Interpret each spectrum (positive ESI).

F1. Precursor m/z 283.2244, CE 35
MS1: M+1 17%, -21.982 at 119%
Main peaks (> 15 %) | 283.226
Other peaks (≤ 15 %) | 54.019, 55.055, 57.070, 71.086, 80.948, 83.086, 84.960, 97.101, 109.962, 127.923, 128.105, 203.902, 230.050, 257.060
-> The ion is C15H32NaO3+. Another ion of the same compound would help confirm this. RT = 732 s

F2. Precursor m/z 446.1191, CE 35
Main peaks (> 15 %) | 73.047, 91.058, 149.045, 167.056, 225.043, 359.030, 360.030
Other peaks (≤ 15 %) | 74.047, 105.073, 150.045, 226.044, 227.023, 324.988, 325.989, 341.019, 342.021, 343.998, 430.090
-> Likely siloxane background ion. Confidence 0.95. RT = 733 s

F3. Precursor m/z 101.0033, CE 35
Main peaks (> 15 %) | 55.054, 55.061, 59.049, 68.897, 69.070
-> The ion is C2H6NaOS+. Another ion of the same compound would help confirm this. Much of the strong signal is not assigned to this ion. The spectrum may be mixed. RT = 733 s

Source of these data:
Organism or sample type: Vibrio cholerae
Instrument: Thermo Fusion Orbitrap
Sample: material: bacterial cells; method: rp pos; strain: N16961 background; factor: mutanat; sample source: Bacterial origin
Dataset: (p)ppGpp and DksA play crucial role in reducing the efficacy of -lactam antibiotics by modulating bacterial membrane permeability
